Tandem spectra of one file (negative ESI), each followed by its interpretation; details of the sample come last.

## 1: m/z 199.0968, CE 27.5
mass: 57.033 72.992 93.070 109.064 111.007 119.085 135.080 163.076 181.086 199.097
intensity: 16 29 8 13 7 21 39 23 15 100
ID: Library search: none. No formula scored well. Mass differences fit H2O to 181.086, 2 H2O to 163.076, CH2O2 + H2O to 135.080.

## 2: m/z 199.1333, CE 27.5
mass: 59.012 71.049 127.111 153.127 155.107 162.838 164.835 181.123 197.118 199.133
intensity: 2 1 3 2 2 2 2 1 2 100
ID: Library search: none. No formula scored well. Mass differences fit H2O to 181.123, CH2O2 to 153.127.

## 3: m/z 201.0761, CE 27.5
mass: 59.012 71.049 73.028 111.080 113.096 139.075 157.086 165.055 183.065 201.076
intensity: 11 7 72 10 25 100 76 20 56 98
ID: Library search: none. No formula scored well. Mass differences fit H2O to 183.065, 2 H2O to 165.055, CO2 to 157.086.

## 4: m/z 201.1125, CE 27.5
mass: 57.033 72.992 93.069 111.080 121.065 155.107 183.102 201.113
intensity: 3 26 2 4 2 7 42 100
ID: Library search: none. No formula scored well. Mass differences fit H2O to 183.102, CH2O2 to 155.107.

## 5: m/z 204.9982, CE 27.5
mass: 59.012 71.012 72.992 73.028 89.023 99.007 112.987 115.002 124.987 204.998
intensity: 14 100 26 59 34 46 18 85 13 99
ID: Ion C6H5O8-, likely [M-H]- of C6H6O8; structure open.

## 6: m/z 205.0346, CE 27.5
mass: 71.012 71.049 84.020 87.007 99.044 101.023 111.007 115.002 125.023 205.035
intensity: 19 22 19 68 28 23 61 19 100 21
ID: Tentative composition C7H9O7-. This spectrum alone may not be enough to confirm it.

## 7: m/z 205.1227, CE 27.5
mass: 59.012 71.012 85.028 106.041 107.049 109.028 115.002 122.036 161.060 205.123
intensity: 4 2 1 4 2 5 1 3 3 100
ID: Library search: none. No formula scored well.

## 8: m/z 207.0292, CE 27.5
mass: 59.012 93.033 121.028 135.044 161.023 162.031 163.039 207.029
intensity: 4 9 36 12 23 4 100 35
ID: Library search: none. No formula scored well. Mass differences fit CO2 to 163.039, CH2O2 to 161.023, C3H2O3 to 121.028.

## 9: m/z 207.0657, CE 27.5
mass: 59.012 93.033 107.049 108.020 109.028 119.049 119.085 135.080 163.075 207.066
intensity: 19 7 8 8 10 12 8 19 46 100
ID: Tentative composition C11H11O4-.

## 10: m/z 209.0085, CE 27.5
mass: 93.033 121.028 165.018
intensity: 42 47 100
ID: Ion C9H5O6-, likely [M-H]- of C9H6O6; structure open.

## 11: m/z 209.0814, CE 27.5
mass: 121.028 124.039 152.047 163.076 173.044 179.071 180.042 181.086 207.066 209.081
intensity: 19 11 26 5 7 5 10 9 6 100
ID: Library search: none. No formula scored well. Mass differences fit CO to 181.086, CH2O to 179.071, CH2O2 to 163.076. Low-mass fragments fit 152.047 C6H6N3O2-.

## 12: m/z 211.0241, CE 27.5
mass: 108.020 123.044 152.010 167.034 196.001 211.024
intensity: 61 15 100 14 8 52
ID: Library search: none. No formula scored well. Mass differences fit CO2 to 167.034. Low-mass fragments fit 108.020 C4H2N3O-.

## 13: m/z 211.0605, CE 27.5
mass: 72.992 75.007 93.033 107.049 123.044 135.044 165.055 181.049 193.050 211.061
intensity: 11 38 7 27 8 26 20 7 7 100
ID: Tentative composition C10H11O5-.

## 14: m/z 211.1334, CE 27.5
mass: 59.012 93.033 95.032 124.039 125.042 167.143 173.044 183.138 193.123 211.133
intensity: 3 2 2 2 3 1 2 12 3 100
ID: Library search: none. No formula scored well. Mass differences fit H2O to 193.123, CO to 183.138, CO2 to 167.143.

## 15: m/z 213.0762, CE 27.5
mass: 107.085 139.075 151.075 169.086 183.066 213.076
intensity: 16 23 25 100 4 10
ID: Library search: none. No formula scored well. Mass differences fit CO2 to 169.086, C2H2O3 to 139.075.

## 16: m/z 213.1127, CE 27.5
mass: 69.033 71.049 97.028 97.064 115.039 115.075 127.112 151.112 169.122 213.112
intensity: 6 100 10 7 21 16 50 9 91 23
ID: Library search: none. No formula scored well. Mass differences fit CO2 to 169.122, C3H2O3 to 127.112.

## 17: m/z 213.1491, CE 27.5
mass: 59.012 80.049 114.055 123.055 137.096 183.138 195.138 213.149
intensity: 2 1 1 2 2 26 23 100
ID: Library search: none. No formula scored well. Mass differences fit H2O to 195.138, CH2O to 183.138.

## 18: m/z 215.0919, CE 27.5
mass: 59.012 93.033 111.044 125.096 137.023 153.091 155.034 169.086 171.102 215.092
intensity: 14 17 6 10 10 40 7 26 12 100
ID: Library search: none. No formula scored well. Mass differences fit CO2 to 171.102, CH2O2 to 169.086.

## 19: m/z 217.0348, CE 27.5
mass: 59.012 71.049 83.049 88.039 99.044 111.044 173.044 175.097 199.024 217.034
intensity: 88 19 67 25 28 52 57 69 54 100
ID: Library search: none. No formula scored well. Mass differences fit H2O to 199.024, CO2 to 173.044.

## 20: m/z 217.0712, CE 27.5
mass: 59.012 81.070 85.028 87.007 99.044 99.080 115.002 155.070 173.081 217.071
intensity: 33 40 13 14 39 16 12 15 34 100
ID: Tentative composition C9H13O6-.

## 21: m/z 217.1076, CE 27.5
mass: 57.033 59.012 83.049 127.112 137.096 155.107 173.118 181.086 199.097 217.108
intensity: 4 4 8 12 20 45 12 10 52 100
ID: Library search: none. No formula scored well. Mass differences fit H2O to 199.097, 2 H2O to 181.086, CO2 to 173.118.

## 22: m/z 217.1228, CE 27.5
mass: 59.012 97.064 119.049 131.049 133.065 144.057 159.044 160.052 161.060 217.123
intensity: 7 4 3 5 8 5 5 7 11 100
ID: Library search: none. No formula scored well. Mass differences fit C4H8 to 161.060. Low-mass fragments fit 144.057 C8H6N3-.

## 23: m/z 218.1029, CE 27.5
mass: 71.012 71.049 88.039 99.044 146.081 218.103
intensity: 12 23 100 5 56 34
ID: pantothenic acid, CC(C)(CO)C(O)C(=O)NCCC(=O)O; C9H17NO5, [M-H]-. No standard was run.

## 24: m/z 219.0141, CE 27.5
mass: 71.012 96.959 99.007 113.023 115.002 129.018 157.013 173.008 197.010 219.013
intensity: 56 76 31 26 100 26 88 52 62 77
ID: Ion formula C7H7O8-; adduct and structure open.

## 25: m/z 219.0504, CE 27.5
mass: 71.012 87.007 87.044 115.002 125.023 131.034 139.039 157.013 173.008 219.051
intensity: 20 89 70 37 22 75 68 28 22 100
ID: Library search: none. No formula scored well. Mass differences fit C2H6O to 173.008, C5H8O4 to 87.007.

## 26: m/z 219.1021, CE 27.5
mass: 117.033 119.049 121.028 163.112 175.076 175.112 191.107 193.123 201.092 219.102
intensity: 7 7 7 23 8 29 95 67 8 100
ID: Tentative composition C13H15O3-.

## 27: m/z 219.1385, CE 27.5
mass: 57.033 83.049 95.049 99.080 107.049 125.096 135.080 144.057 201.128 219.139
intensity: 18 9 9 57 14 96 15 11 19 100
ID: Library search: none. No formula scored well. Mass differences fit H2O to 201.128. Low-mass fragments fit 144.057 C8H6N3-.

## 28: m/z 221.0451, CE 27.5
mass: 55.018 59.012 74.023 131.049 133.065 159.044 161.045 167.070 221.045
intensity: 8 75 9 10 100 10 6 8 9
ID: Ion C11H9O5-, likely [M-H]- of C11H10O5; structure open.

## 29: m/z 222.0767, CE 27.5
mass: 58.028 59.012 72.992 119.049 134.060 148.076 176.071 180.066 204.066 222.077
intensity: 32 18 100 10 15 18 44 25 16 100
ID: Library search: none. No formula scored well. Mass differences fit H2O to 204.066, C2H2O to 180.066, CH2O2 to 176.071, C2H2O3 to 148.076.

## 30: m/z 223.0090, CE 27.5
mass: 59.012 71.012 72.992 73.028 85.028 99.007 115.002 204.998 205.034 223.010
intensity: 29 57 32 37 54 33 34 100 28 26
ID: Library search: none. No formula scored well. Mass differences fit H2O to 204.998.

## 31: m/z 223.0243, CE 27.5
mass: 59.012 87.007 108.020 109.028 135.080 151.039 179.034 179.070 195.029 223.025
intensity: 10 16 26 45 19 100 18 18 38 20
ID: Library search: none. No formula scored well. Mass differences fit CO to 195.029, CO2 to 179.034. Low-mass fragments fit 108.020 C4H2N3O-.

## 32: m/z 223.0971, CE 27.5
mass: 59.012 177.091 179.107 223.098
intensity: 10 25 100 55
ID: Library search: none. No formula scored well. Mass differences fit CO2 to 179.107, CH2O2 to 177.091.

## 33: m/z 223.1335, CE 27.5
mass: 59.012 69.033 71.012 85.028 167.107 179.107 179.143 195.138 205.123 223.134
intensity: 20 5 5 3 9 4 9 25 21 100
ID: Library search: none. No formula scored well. Mass differences fit H2O to 205.123, CO to 195.138, CO2 to 179.143.

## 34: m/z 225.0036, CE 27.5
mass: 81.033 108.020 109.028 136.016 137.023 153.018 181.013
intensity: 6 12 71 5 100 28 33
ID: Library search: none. No formula scored well. Mass differences fit CO2 to 181.013.

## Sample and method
Species named by the depositors: Ginkgo biloba
MS platform: Q Exactive
Data set: Reference metabolome of Ginkgo biloba, several tissues, redundant spectra removed
